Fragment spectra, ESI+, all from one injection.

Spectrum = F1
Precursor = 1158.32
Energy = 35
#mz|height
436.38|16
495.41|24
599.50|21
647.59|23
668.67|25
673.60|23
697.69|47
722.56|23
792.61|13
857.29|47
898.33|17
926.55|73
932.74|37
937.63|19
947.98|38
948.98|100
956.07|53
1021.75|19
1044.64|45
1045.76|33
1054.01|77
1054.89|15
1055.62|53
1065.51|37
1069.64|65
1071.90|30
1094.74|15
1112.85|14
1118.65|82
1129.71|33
Likely multiply charged ion. Another ion of the same compound would help confirm this. Estimated probability 0.90. The spectrum may be mixed. tR 48.2 min.

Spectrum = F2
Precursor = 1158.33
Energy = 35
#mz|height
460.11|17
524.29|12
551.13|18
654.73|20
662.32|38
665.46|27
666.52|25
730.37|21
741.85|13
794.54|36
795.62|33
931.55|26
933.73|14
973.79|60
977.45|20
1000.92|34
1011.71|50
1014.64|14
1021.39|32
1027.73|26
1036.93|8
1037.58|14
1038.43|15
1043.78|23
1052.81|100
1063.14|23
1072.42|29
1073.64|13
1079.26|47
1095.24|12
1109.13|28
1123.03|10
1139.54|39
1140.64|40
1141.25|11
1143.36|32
Likely multiply charged ion. Another ion of the same compound would help confirm this. Estimated probability 0.90. The spectrum may be mixed. tR 48.3 min.

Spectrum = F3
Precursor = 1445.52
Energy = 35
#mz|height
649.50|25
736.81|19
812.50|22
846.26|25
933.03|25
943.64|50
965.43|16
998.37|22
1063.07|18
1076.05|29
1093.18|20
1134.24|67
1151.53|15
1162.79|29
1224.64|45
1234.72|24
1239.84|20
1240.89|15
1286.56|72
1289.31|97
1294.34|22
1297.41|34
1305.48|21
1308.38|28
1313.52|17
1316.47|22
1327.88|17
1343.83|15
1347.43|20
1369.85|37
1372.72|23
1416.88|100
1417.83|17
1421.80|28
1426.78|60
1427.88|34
Likely multiply charged ion. Another ion of the same compound would help confirm this. Estimated probability 0.90. The spectrum may be mixed. tR 48.5 min.

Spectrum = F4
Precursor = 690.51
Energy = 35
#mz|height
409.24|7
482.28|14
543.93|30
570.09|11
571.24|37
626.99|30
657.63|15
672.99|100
Likely inorganic or metal-containing ion. Estimated probability 0.65. The spectrum may be mixed. tR 70.3 min.

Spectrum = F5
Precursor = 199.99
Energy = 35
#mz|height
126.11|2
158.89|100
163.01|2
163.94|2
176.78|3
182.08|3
Likely inorganic or metal-containing ion. Estimated probability 0.65. tR 70.4 min.

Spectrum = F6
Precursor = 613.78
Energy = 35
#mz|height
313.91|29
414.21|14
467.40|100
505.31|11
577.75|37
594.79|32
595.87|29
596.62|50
Likely inorganic or metal-containing ion. Estimated probability 0.65. The spectrum may be mixed. tR 74.3 min.

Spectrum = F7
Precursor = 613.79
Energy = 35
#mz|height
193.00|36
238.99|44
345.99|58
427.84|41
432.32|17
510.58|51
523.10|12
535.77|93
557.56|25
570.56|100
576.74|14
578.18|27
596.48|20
Likely inorganic or metal-containing ion. Estimated probability 0.65. The spectrum may be mixed. tR 74.9 min.

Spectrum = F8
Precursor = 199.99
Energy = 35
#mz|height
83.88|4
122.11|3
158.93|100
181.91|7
Likely inorganic or metal-containing ion. Estimated probability 0.65. tR 75.9 min.

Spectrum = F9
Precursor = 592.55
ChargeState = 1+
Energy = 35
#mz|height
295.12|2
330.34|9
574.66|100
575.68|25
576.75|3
Likely inorganic or metal-containing ion. A better scan would help confirm this. Estimated probability 0.78. tR 101.1 min.

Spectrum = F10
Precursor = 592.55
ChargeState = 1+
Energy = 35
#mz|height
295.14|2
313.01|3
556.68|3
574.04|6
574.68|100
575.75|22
Likely inorganic or metal-containing ion. A better scan would help confirm this. Estimated probability 0.78. tR 101.2 min.

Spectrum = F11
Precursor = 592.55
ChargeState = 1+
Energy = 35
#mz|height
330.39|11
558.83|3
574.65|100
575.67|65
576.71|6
Likely inorganic or metal-containing ion. Estimated probability 0.65. tR 101.3 min.

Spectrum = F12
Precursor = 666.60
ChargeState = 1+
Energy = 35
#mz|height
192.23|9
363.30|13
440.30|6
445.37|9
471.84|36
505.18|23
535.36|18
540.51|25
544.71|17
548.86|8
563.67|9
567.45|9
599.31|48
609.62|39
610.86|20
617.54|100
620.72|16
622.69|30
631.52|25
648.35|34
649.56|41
Likely inorganic or metal-containing ion. Estimated probability 0.65. tR 104.6 min.

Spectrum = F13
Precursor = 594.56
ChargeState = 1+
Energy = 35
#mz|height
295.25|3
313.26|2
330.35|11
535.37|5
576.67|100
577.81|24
Likely inorganic or metal-containing ion. A better scan would help confirm this. Estimated probability 0.78. tR 104.8 min.

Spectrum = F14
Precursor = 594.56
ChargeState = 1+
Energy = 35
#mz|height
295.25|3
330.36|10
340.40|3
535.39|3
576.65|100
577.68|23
Likely inorganic or metal-containing ion. A better scan would help confirm this. Estimated probability 0.78. tR 104.8 min.

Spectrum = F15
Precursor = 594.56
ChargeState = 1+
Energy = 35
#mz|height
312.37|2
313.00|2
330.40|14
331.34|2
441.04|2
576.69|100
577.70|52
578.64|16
Likely inorganic or metal-containing ion. A better scan would help confirm this. Estimated probability 0.78. tR 104.9 min.

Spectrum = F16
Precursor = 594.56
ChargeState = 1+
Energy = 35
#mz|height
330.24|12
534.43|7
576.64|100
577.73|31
Likely inorganic or metal-containing ion. Estimated probability 0.65. tR 104.9 min.

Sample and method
Listed for the study as a whole: food metagenome, blank sample
Acquired on: LTQ-FT (Thermo Fisher Scientific)
This injection: food: Liquid milk; organism: food metagenome
Study: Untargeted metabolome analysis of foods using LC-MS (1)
